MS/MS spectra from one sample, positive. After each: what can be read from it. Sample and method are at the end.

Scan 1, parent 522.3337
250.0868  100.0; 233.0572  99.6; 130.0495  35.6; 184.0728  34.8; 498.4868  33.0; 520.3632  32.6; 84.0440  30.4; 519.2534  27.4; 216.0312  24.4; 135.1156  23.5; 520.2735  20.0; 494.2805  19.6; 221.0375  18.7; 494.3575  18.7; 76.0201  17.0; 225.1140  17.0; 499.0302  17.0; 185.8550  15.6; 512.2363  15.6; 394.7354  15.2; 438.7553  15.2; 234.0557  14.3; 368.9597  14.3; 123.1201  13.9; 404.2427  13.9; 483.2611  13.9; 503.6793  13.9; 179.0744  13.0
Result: By mass alone: 135.1156 C10H15+, 130.0495 C5H8NO3+, 84.0440 C4H6NO+. Commonly read as 84.0440 (glutamate or glutamine fragment), though other structures fit. RT = 7.9 min

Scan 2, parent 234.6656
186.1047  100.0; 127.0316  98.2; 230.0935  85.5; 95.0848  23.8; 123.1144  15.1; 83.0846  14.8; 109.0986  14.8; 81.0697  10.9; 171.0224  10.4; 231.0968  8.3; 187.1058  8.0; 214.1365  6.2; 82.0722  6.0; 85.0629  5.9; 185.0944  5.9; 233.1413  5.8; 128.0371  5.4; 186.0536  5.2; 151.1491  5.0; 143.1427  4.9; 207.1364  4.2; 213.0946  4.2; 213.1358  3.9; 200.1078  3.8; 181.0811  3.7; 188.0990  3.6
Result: No confident match or formula. RT = 8.0 min

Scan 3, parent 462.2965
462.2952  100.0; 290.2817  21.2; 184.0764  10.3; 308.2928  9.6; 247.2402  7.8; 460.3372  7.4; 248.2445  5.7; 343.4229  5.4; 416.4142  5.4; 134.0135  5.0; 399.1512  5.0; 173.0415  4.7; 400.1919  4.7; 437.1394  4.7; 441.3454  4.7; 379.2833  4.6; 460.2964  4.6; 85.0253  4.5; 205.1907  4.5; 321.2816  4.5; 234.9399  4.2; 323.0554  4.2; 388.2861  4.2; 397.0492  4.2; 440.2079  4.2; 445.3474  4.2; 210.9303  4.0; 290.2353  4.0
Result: Best ion formula, uncertain: C23H45NO6P+. This scan alone may not settle the call. RT = 8.4 min

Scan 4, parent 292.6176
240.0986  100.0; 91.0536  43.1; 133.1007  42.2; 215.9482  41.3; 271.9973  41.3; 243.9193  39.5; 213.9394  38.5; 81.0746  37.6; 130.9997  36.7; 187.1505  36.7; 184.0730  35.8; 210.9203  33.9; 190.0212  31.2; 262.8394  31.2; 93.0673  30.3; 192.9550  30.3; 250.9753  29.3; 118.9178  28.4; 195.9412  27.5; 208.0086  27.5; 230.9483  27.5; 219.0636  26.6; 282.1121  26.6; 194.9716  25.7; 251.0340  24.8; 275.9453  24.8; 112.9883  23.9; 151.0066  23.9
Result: By mass alone: 91.0536 C7H7+. Commonly read as 91.0536 (benzyl or tropylium), though other structures fit. RT = 8.4 min

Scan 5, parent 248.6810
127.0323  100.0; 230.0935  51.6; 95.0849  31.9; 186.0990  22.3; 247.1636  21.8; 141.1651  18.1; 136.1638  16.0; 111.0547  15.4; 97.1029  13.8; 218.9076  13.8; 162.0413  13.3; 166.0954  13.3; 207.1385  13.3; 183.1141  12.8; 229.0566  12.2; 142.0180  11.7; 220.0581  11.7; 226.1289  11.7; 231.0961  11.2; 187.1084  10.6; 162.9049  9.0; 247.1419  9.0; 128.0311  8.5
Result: Unassigned. RT = 8.8 min

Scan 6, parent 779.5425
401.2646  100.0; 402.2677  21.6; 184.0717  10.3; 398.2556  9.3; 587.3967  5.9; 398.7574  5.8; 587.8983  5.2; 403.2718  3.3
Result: Tentatively the lipid MG 20:4 (C23H38O4, [2M+Na]+). Another ion of the same compound would help confirm this. RT = 9.8 min

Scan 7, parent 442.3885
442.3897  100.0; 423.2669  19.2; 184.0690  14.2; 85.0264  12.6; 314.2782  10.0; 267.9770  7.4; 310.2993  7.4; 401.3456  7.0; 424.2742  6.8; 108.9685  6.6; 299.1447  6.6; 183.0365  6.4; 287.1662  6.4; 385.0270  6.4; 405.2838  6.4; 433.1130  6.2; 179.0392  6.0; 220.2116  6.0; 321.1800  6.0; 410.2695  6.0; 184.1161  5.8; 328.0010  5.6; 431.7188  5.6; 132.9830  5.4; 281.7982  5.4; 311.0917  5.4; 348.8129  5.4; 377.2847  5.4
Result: Best ion formula, uncertain: C26H52NO4+. RT = 10.0 min

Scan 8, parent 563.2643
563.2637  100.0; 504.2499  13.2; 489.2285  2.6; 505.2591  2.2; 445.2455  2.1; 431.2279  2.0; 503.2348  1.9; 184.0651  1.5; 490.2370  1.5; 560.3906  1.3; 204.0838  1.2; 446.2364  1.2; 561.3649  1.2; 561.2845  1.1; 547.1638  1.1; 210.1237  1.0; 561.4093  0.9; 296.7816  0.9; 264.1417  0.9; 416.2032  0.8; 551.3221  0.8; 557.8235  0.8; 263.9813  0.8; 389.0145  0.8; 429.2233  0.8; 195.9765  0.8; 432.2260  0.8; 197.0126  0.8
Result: Assigned ions: 505.2591 C32H33N4O2+, 490.2370 C33H32NO3+, 489.2285 C31H29N4O2+, 431.2279 C27H31N2O3+. Best ion formula, uncertain: C34H35N4O4+. RT = 10.2 min

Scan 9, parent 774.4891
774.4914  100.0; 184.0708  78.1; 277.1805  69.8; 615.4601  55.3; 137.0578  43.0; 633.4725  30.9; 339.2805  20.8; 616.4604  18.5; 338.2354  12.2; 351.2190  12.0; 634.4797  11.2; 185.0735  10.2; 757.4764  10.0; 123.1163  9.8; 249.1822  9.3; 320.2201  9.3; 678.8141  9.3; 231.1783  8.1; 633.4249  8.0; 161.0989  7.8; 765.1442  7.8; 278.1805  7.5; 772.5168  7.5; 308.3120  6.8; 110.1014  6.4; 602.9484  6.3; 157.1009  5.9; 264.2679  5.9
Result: Fragment formulas: 633.4725 C38H65O7+, 184.0708 C5H15NO4P+, 137.0578 C8H9O2+. Best ion formula, uncertain: C40H73NO11P+. RT = 10.3 min

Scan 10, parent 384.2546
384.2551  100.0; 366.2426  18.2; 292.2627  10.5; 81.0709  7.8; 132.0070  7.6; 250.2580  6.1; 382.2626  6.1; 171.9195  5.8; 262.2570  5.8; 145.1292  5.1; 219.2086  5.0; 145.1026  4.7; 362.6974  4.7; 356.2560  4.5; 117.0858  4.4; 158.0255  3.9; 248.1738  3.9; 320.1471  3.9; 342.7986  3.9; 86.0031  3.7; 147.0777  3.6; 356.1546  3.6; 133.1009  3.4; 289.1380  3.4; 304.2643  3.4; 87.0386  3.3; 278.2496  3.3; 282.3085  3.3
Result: Neutral losses: H2O to 366.2426. By mass alone: 133.1009 C10H13+. RT = 10.6 min

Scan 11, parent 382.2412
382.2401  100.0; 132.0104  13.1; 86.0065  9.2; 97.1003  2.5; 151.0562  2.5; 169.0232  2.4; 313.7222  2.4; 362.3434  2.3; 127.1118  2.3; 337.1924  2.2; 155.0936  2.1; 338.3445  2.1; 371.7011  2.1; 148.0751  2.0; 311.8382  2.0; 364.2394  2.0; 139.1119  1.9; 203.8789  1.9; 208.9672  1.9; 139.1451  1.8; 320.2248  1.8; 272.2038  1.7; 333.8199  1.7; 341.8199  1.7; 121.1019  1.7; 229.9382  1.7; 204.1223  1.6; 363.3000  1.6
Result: Formula candidates: C21H36NO3S+ (51% of fragment height). By mass alone: 139.1119 C9H15O+, 127.1118 C8H15O+, 97.1003 C7H13+. RT = 10.9 min

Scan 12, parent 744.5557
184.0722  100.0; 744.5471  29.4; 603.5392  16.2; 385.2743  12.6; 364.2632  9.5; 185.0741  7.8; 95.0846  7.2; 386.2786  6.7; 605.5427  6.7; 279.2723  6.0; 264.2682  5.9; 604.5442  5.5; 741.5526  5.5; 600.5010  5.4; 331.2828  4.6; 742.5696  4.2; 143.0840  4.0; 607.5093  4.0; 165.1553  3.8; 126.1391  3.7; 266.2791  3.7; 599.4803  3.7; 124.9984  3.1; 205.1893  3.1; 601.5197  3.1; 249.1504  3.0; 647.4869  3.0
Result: Assigned ions: 386.2786 C21H41NO3P+, 364.2632 C25H34NO+, 184.0722 C5H15NO4P+, 95.0846 C7H11+. Best ion formula, uncertain: C41H79NO8P+. RT = 11.3 min

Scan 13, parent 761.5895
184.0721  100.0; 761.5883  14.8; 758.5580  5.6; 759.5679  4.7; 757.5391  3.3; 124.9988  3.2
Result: Tentatively the lipid PC 34:1 (C42H82NO8P, [M+H]+). What was isolated is the M+1 isotope of that ion. RT = 12.0 min

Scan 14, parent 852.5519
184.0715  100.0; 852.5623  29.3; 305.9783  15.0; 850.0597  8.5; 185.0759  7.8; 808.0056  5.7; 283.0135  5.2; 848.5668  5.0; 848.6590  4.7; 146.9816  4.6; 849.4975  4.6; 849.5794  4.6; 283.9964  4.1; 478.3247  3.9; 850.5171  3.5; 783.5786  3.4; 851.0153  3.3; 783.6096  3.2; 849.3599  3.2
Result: Fragment formulas: 283.0135 C15H8O4P+, 184.0715 C5H15NO4P+. Probably PC 42:10;O, C50H80NO9P, as [M+H-H2O]+. RT = 12.1 min

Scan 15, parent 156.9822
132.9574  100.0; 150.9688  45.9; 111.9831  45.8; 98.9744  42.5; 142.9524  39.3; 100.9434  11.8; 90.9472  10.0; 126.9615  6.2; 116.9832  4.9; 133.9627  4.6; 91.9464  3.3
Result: Reads as inorganic or metal-containing ion. RT = 15.0 min

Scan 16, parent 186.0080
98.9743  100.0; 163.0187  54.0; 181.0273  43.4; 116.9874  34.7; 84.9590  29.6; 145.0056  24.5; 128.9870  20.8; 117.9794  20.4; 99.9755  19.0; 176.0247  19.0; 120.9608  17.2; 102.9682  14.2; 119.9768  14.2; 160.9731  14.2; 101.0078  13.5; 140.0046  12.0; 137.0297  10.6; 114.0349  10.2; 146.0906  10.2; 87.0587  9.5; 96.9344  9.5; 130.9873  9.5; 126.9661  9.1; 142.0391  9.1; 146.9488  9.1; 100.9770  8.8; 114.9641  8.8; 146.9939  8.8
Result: Likely calcium adduct ion: CaC6H7N2ONa+. This scan alone may not settle the call. RT = 15.0 min

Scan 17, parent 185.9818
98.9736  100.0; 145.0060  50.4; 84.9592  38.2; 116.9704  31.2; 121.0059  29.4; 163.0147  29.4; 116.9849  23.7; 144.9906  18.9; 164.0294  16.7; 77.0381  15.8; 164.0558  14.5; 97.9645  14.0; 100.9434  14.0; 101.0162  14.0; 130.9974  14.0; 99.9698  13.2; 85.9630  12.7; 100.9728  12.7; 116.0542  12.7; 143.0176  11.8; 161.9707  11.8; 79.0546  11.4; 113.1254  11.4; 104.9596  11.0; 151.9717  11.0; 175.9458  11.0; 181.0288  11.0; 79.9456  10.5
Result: Not annotated. RT = 15.0 min

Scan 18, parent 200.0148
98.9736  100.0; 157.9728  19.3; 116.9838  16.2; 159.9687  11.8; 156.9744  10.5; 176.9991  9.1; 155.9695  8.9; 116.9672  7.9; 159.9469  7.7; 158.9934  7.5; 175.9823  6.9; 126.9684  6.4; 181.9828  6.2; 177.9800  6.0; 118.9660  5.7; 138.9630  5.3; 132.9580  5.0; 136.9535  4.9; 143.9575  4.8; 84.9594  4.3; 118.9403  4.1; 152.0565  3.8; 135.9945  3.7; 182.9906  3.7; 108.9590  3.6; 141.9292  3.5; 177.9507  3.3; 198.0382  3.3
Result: Reads as inorganic or metal-containing ion. This scan alone may not settle the call. RT = 15.0 min

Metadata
Organism or sample type: Mus musculus
Instrument: maXis
Project: CalTech murine model autism study
